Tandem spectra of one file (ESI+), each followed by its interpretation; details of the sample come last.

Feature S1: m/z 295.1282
84.0469:8 84.0809:11[C5H10N+] 114.0649:6 119.0443:6 120.0820:100[C8H10N+ (C6H9NO5 lost)] 121.0843:10 129.0986:7 132.1022:10[C6H14NO2+ (C8H5NO3 lost)] 136.0760:29[C8H10NO+ (C6H9NO4 lost)] 148.0259:8 148.0877:6 164.1152:5 165.0565:7 166.0848:15 167.1550:6 181.0909:7 186.0766:6[C8H12NO4+ (C6H7NO lost)] 194.0900:5 210.1095:5 212.1351:11 230.1357:34 234.1113:12 235.1108:5 248.1590:6 250.0170:5 250.1146:7 254.1412:8 254.2915:7 258.1326:9 262.1085:9 276.1432:30 277.1191:10[C14H17N2O4+ (H2O lost)] 278.1212:6 279.1382:5 280.1244:13 295.1287:37[precursor]
Interpretation: Ion formula probably C14H19N2O5+. (p = 0.59). RT 1.2 min.
Structure candidates for C14H18N2O5 [M+H]+, most likely first: Glutamylphenylalanine, NC(CCC(=O)NC(Cc1ccccc1)C(=O)O)C(=O)O: 0.06 | CC(=O)NC(CO)C(=O)NC(Cc1ccccc1)C(=O)O: 0.04 | other: 0.90

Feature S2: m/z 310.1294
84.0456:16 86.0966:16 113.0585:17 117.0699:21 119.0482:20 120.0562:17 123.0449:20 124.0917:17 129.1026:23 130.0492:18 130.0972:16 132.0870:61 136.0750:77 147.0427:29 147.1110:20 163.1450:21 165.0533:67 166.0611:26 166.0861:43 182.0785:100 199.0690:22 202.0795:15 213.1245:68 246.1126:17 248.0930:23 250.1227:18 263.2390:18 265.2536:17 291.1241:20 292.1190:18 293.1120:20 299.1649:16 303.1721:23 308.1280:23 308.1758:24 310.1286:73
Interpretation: Ion formula probably C15H20NO6+. A better scan would help confirm this. RT 1.5 min.

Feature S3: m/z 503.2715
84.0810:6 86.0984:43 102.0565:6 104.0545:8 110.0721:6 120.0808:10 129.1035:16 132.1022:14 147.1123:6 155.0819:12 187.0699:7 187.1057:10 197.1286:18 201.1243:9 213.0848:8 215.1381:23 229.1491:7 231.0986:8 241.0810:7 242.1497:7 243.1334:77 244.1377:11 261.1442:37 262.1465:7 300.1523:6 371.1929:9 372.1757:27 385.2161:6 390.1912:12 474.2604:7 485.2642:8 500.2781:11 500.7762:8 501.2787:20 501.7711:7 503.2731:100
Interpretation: Mass differences fit H2O to 485.2642. Low-mass fragments fit 155.0819 C7H11N2O2+, 147.1123 C6H15N2O2+, 132.1022 C6H14NO2+, 120.0808 C8H10N+, 84.0810 C5H10N+. RT 2.4 min.

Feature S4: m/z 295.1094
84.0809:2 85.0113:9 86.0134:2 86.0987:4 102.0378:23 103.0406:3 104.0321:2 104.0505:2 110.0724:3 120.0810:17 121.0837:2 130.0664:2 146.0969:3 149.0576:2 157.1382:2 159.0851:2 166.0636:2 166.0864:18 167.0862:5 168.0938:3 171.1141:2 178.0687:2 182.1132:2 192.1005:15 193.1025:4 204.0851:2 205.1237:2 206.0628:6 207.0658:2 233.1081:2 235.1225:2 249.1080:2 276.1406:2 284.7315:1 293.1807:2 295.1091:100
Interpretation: Low-mass fragments fit 146.0969 C10H12N+, 120.0810 C8H10N+, 104.0505 C7H6N+, 84.0809 C5H10N+. RT 2.9 min.

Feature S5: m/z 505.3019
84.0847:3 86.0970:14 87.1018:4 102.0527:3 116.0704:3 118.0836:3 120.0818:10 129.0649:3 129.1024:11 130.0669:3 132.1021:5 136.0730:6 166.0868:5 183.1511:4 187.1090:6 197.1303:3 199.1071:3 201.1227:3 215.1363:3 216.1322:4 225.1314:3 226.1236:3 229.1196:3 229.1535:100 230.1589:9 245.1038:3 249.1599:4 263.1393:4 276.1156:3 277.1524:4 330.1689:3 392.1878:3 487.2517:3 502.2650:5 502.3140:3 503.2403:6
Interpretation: Ion formula probably C26H41N4O6+. A better scan would help confirm this. RT 3.0 min.

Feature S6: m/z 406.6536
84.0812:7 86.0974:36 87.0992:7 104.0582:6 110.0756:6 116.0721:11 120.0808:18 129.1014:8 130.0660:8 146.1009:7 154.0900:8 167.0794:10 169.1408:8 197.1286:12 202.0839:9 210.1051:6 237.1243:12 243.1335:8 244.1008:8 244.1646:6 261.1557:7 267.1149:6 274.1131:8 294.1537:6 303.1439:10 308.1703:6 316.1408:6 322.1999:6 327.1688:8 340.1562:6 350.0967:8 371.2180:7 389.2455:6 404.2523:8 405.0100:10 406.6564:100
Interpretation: Low-mass fragments fit 130.0660 C9H8N+, 120.0808 C8H10N+, 86.0974 C5H12N+, 84.0812 C5H10N+. RT 3.3 min.

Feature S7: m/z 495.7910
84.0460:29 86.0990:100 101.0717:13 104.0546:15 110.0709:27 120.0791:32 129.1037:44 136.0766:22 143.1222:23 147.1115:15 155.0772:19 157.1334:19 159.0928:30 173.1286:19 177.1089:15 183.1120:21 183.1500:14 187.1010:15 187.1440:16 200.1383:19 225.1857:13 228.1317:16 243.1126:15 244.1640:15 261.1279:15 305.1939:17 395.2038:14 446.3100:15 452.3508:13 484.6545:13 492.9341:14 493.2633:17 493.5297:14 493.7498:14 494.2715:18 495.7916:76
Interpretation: Low-mass fragments fit 136.0766 C8H10NO+, 110.0709 C5H8N3+, 101.0717 C4H9N2O+. RT 3.7 min.

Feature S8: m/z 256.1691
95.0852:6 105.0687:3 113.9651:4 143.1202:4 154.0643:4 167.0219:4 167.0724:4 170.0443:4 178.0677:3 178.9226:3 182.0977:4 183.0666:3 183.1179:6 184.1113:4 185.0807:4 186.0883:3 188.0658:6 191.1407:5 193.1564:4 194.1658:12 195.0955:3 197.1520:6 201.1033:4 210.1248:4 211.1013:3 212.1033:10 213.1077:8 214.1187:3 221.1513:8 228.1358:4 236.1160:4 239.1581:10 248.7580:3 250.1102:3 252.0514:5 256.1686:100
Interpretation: Ion formula probably C17H22NO+. RT 3.8 min.

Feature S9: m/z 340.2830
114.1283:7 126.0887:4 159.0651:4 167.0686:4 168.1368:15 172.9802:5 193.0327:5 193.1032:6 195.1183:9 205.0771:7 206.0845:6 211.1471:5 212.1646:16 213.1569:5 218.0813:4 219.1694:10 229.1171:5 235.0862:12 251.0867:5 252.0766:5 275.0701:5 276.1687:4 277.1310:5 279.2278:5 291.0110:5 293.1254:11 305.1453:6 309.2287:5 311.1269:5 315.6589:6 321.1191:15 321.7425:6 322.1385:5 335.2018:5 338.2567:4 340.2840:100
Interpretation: Ion formula probably C20H38NO3+. RT 4.7 min.

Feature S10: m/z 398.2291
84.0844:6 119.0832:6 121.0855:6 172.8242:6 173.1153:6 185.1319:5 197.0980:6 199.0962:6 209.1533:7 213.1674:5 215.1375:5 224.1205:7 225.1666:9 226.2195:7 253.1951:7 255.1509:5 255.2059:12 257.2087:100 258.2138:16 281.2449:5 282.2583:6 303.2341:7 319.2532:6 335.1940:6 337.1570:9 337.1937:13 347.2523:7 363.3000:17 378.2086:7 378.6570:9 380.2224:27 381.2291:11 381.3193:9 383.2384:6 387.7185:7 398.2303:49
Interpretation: Ion formula probably C17H37NO7P+. RT 5.7 min.

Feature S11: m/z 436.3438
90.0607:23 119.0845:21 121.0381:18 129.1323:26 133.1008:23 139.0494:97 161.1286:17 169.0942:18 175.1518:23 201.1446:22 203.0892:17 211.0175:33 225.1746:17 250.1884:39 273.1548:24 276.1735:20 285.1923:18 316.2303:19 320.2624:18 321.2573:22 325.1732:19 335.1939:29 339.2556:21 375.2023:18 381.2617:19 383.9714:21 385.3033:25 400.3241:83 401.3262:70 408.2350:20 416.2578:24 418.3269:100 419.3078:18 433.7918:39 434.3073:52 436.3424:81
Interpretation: Ion formula probably C26H46NO4+. A better scan would help confirm this. RT 5.7 min.

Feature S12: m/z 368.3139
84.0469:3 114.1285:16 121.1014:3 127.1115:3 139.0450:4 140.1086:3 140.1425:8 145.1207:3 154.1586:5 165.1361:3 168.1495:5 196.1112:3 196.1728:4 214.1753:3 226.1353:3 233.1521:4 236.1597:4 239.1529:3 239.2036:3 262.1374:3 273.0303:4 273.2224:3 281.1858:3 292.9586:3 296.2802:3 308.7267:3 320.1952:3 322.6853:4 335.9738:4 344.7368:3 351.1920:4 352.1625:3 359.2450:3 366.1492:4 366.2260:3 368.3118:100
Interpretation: Low-mass fragments fit 168.1495 C9H18N3+, 154.1586 C10H20N+, 121.1014 C9H13+, 114.1285 C7H16N+. RT 5.9 min.

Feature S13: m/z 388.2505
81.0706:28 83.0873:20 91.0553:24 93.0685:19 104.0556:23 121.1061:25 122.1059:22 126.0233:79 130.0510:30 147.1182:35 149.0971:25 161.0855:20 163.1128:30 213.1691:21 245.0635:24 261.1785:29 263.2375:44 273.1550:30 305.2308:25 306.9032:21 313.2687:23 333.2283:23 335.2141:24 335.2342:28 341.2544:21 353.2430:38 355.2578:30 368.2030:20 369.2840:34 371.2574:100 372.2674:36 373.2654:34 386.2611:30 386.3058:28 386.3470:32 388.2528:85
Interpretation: Low-mass fragments fit 163.1128 C11H15O+, 149.0971 C10H13O+, 130.0510 C5H8NO3+, 81.0706 C6H9+. RT 6.0 min.

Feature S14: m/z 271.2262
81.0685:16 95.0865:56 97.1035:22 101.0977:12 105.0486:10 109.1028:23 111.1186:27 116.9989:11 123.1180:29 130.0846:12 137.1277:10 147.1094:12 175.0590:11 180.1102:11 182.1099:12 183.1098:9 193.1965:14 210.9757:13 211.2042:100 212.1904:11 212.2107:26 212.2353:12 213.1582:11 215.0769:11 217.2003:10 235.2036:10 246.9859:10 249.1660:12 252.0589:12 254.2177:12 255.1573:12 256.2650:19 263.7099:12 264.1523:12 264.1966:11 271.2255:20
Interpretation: Ion formula probably C16H31O3+. Some main peaks are unassigned, so the spectrum may be mixed. RT 6.2 min.

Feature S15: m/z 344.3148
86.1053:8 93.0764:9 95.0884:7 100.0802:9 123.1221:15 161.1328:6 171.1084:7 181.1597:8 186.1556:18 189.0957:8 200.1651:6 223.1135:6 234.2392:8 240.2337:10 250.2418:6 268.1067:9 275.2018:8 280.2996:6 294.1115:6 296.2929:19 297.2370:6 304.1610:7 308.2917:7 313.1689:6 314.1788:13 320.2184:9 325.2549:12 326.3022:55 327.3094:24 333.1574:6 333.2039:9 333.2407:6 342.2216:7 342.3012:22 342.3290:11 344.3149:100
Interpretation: Ion formula C20H42NO3+; adduct and structure open. RT 6.3 min.

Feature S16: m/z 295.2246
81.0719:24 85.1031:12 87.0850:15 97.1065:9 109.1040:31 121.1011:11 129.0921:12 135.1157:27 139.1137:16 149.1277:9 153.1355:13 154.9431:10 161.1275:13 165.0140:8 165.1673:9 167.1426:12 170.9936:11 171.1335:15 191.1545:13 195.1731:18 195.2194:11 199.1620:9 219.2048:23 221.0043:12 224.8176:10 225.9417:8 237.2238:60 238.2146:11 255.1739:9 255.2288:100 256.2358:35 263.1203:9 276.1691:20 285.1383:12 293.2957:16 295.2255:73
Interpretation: Ion formula probably C16H32NaO3+. This ion alone may not settle the call. Some main peaks are unassigned, so the spectrum may be mixed. RT 7.4 min.

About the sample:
Organism: Mus musculus
Mass spectrometer: maXis
This injection: time: 5 months; antibiotics: none; material: feces; extract: ethanol-water (9:1); method: reverse phase C18, ESI positive, maXis Impact HD; health: NASH driven HCC, TGFbrko; treatment: high-fat diet; strain: FVB
Title: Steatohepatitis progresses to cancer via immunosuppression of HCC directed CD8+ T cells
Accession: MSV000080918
